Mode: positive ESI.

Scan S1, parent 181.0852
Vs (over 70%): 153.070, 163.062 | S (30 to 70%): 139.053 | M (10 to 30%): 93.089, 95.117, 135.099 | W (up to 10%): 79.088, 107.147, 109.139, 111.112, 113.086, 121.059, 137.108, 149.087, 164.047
Tentative composition C10H13O3+. A better scan would help confirm this. Some main peaks are unassigned, so the spectrum may be mixed. It comes off at 11.3 min.

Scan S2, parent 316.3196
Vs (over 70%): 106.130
Tentative composition C19H42NO2+. A better scan would help confirm this. Some main peaks are unassigned, so the spectrum may be mixed. It comes off at 11.3 min.

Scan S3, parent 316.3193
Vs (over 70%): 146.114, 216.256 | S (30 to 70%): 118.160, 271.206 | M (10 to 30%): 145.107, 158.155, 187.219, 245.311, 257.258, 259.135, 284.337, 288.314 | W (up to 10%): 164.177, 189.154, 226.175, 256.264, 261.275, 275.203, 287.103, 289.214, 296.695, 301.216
Tentative composition C19H42NO2+. A better scan would help confirm this. Some main peaks are unassigned, so the spectrum may be mixed. It comes off at 11.2 min.

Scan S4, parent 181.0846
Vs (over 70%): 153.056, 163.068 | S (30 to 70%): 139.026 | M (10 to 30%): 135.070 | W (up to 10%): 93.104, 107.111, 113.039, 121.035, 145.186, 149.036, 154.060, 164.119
Tentative composition C10H13O3+. A better scan would help confirm this. Some main peaks are unassigned, so the spectrum may be mixed. It comes off at 11.2 min.

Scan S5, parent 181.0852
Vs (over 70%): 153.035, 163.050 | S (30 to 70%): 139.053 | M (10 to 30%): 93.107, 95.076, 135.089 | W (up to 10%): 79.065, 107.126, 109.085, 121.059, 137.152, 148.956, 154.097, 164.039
Tentative composition C10H13O3+. A better scan would help confirm this. Some main peaks are unassigned, so the spectrum may be mixed. It comes off at 11.3 min.

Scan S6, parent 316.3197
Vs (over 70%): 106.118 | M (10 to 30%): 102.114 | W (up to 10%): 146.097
Tentative composition C19H42NO2+. A better scan would help confirm this. Some main peaks are unassigned, so the spectrum may be mixed. It comes off at 11.3 min.

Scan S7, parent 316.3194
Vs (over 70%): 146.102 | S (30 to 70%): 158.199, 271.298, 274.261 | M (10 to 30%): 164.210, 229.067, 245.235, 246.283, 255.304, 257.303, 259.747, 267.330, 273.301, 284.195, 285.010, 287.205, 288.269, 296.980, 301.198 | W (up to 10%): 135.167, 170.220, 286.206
Tentative composition C19H42NO2+. A better scan would help confirm this. Some main peaks are unassigned, so the spectrum may be mixed. It comes off at 11.2 min.

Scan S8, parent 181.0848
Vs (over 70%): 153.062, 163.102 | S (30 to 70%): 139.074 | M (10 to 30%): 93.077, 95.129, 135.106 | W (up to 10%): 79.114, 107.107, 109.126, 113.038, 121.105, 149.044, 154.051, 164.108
Tentative composition C10H13O3+. A better scan would help confirm this. Some main peaks are unassigned, so the spectrum may be mixed. It comes off at 11.2 min.

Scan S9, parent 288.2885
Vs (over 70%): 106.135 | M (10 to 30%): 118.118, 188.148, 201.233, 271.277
Tentative composition C17H38NO2+. A better scan would help confirm this. Some main peaks are unassigned, so the spectrum may be mixed. It comes off at 11.3 min.

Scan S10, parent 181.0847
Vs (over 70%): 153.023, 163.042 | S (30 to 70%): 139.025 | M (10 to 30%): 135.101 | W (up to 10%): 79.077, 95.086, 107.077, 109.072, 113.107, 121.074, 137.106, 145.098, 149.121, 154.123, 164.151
Tentative composition C10H13O3+. A better scan would help confirm this. Some main peaks are unassigned, so the spectrum may be mixed. It comes off at 11.2 min.

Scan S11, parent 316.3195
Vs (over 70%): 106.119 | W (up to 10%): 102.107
Tentative composition C19H42NO2+. A better scan would help confirm this. Some main peaks are unassigned, so the spectrum may be mixed. It comes off at 11.2 min.

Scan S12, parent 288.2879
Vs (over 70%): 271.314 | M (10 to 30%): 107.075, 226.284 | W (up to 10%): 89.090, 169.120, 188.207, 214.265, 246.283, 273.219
Tentative composition C17H38NO2+. A better scan would help confirm this. Some main peaks are unassigned, so the spectrum may be mixed. It comes off at 11.2 min.

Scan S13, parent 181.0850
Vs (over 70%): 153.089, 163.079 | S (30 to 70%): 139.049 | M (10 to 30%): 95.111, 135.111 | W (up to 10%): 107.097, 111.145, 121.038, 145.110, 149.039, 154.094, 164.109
Tentative composition C10H13O3+. A better scan would help confirm this. Some main peaks are unassigned, so the spectrum may be mixed. It comes off at 11.2 min.

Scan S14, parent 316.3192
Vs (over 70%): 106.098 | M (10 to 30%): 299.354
Tentative composition C19H42NO2+. A better scan would help confirm this. Some main peaks are unassigned, so the spectrum may be mixed. It comes off at 11.2 min.

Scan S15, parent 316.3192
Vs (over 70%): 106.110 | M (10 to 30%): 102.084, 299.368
Tentative composition C19H42NO2+. A better scan would help confirm this. Some main peaks are unassigned, so the spectrum may be mixed. It comes off at 11.2 min.

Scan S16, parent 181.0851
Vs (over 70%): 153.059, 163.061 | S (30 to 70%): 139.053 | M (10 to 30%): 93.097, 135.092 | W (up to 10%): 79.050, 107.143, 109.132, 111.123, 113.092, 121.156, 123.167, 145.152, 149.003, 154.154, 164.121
Tentative composition C10H13O3+. A better scan would help confirm this. Some main peaks are unassigned, so the spectrum may be mixed. It comes off at 11.2 min.

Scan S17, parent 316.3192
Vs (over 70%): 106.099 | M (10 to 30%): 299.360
Tentative composition C19H42NO2+. A better scan would help confirm this. Some main peaks are unassigned, so the spectrum may be mixed. It comes off at 11.2 min.

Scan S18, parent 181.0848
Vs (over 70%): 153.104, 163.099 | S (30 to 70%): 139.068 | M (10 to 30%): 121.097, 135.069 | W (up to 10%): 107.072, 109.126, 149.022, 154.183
Tentative composition C10H13O3+. A better scan would help confirm this. Some main peaks are unassigned, so the spectrum may be mixed. It comes off at 11.2 min.

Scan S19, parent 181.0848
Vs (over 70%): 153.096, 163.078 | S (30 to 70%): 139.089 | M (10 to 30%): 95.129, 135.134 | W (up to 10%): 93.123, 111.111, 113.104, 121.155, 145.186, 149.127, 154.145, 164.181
Tentative composition C10H13O3+. A better scan would help confirm this. Some main peaks are unassigned, so the spectrum may be mixed. It comes off at 11.2 min.

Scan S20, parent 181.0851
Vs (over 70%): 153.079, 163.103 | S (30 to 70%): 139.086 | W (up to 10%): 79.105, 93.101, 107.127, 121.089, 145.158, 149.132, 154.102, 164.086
Tentative composition C10H13O3+. A better scan would help confirm this. Some main peaks are unassigned, so the spectrum may be mixed. It comes off at 11.3 min.

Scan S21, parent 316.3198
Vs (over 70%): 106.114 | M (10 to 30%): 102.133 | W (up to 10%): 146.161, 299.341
Tentative composition C19H42NO2+. A better scan would help confirm this. Some main peaks are unassigned, so the spectrum may be mixed. It comes off at 11.3 min.

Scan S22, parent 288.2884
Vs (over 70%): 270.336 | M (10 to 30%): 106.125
Tentative composition C17H38NO2+. A better scan would help confirm this. Some main peaks are unassigned, so the spectrum may be mixed. It comes off at 11.3 min.

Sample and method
Source: Homo sapiens
MS platform: LTQ Orbitrap Velos (Thermo Scientific)
Study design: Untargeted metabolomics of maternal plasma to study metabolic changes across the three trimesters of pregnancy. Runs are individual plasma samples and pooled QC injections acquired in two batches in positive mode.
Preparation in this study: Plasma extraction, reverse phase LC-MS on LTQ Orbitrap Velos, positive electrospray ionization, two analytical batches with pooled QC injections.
Material: maternal plasma
Study: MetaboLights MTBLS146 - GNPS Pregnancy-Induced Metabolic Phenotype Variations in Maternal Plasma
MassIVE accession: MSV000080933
